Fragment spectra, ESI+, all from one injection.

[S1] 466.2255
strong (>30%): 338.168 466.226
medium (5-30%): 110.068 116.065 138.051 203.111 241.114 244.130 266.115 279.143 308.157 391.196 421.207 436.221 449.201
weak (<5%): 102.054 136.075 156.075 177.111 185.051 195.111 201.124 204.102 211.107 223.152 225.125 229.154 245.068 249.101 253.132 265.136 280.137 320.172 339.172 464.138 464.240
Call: Ion C19H33N5NaO7+, likely [M+Na]+ of C19H33N5O7; structure open. This ion alone may not settle the call. Estimated probability 0.71. RT = 1.2 min.
Peak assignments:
  466.226 = C19H33N5NaO7+ (precursor)
  449.201 = C19H30N4NaO7+ (NH3 lost)
  436.221 = C18H31N5NaO6+ (CH2O lost)
  421.207 = C18H30N4NaO6+ (CH3NO lost)
  391.196 = C17H28N4NaO5+ (C2H5NO2 lost)
  265.136 = C17H17N2O+
  203.111 = C5H16N4NaO3+
  110.068 = C3H9N3Na+
  102.054 = C4H8NO2+

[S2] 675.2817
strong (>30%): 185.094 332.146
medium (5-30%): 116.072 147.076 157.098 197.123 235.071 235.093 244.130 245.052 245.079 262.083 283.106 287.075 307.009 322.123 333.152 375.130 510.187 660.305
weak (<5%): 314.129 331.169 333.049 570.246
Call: Ion C27H43N6O14+, likely [M+H]+ of C27H42N6O14; structure open. Likely class: Polypeptides. A better scan would help confirm this. Estimated probability 0.92. RT = 1.8 min.
Peak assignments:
  244.130 = C10H18N3O4+
  197.123 = C5H17N4O4+
  157.098 = C7H13N2O2+
  147.076 = C5H11N2O3+
  116.072 = C5H10NO2+

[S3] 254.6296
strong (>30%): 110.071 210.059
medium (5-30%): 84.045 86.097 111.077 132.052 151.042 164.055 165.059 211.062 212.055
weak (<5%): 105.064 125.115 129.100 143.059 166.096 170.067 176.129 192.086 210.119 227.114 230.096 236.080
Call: Unknown. RT = 2.4 min

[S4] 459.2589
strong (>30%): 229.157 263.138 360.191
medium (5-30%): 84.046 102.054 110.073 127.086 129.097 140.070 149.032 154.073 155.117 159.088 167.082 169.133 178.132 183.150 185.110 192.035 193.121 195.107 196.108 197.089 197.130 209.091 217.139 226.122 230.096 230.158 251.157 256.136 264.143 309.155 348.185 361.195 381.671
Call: By mass alone: 102.054 C4H8NO2+. RT = 3.3 min

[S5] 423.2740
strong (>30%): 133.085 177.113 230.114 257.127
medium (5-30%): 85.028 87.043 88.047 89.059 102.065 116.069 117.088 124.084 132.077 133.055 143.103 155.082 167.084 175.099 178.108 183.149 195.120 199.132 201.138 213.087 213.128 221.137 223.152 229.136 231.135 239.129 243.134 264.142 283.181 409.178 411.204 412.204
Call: By mass alone: 89.059 C4H9O2+, 87.043 C4H7O2+. Often a marker: 89.059 (polyethylene glycol unit); isomers are possible. RT = 3.6 min

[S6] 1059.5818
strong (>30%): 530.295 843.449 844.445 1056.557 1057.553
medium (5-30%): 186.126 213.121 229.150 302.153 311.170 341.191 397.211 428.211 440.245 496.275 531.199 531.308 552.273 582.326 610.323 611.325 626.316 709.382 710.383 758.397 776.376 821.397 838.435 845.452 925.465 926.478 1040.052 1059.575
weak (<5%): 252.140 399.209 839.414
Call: Ion formula probably C54H79N10O12+. This ion alone may not settle the call. RT = 3.7 min

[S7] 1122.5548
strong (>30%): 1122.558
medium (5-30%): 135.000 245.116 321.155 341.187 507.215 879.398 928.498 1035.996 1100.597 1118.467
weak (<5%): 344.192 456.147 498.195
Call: Tentatively CCC(C)C(NC(=O)C1CCCN1C(=O)CNC(=O)C1CCCN1C(=O)C(Cc1ccccc1)NC(=O)C1CCCN1C(=O)C(Cc1ccc(O)cc1)NC(=O)C(N)C(C)C)C(=O)N1CCCC1C(=O)NC(CC(N)=O)C(=O)O or a related isomer (C55H77N11O13, [M+Na]+). Likely class: Carboxylic acids and derivatives. This ion alone may not settle the call. Estimated probability 0.54. RT = 3.8 min

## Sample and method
Instrument: maXis
Time: 24 h
Setting: bioreactor
Project: Bile Acid Bioreactor Samples
